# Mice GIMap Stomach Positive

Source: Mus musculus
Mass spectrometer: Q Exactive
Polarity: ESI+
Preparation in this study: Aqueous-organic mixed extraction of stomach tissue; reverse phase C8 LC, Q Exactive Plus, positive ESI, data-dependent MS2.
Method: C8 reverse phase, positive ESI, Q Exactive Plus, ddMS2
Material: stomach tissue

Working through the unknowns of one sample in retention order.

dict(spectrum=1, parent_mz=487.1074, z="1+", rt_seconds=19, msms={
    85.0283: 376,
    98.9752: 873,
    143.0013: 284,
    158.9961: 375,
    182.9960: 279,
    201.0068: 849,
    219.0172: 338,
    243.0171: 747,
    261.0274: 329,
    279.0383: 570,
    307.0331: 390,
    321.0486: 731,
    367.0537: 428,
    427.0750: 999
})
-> Fragments with one fitting formula: 85.0283 C4H5O2+. No formula scored well. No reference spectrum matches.

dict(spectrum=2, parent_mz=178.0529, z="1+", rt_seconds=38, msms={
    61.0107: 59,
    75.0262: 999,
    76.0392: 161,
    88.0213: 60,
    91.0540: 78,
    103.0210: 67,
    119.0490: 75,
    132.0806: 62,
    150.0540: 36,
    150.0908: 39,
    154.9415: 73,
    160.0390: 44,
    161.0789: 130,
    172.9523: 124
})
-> Likely formula C6H11NO3S ([M+H]+, ion C6H12NO3S+). The call may need more than this one scan.
Possible structures for C6H11NO3S [M+H]+ (probability): 2-(3-methylsulfanylpropanoylamino)acetic acid, CSCCC(=O)NCC(=O)O (in silico) 0.15; not listed 0.85
Assigned peaks: 61.0107: C2H5S+ loss of C4H7NO3; 75.0262: C3H7S+ loss of C3H5NO3; 76.0392: C2H6NO2+ loss of C4H6OS; 88.0213: C3H6NS+ loss of C3H6O3; 103.0210: C4H7OS+ loss of C2H5NO2

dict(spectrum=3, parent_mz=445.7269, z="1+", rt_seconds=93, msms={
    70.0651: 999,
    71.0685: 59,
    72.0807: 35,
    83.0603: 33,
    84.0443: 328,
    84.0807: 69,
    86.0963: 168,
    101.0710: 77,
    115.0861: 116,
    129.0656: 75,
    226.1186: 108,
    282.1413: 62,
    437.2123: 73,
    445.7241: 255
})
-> Fragments with one fitting formula: 129.0656 C5H9N2O2+, 115.0861 C5H11N2O+, 101.0710 C4H9N2O+, 86.0963 C5H12N+, 84.0807 C5H10N+, 84.0443 C4H6NO+, 70.0651 C4H8N+. Often a marker: 86.0963 (leucine or isoleucine immonium), 84.0443 (glutamate or glutamine fragment), 70.0651 (proline immonium); isomers are possible. No formula scored well. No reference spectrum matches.

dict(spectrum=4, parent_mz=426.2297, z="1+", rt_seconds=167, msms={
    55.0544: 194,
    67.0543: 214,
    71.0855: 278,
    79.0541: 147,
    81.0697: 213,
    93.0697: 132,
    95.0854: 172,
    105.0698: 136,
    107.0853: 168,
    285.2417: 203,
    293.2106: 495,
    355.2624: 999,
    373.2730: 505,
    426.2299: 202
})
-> Fragments with one fitting formula: 107.0853 C8H11+, 105.0698 C8H9+, 95.0854 C7H11+, 93.0697 C7H9+, 81.0697 C6H9+, 79.0541 C6H7+, 71.0855 C5H11+, 67.0543 C5H7+, 55.0544 C4H7+. No formula scored well. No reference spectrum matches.

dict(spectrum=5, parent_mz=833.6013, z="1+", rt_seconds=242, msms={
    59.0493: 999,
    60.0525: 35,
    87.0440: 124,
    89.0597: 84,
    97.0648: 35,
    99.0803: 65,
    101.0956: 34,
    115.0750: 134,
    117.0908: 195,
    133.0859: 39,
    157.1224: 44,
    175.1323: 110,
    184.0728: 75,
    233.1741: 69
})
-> Fragments with one fitting formula: 117.0908 C6H13O2+, 115.0750 C6H11O2+, 99.0803 C6H11O+, 89.0597 C4H9O2+, 87.0440 C4H7O2+, 59.0493 C3H7O+. No formula scored well. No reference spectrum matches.

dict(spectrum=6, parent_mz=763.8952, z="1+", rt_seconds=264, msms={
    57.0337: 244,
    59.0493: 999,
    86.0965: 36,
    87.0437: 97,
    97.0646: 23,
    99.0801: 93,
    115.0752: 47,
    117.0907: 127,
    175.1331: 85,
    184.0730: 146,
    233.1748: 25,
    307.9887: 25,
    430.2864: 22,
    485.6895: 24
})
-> Fragments with one fitting formula: 117.0907 C6H13O2+, 99.0801 C6H11O+, 87.0437 C4H7O2+, 59.0493 C3H7O+, 57.0337 C3H5O+. No formula scored well. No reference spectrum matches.

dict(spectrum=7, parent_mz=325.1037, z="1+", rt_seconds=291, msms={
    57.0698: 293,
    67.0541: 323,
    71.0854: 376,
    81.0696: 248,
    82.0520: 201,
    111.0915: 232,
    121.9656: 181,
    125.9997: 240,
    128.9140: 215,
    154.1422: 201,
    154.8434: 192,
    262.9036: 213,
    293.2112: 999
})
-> Fragments with one fitting formula: 111.0915 C6H11N2+, 81.0696 C6H9+, 71.0854 C5H11+, 67.0541 C5H7+, 57.0698 C4H9+. No formula scored well. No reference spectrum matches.
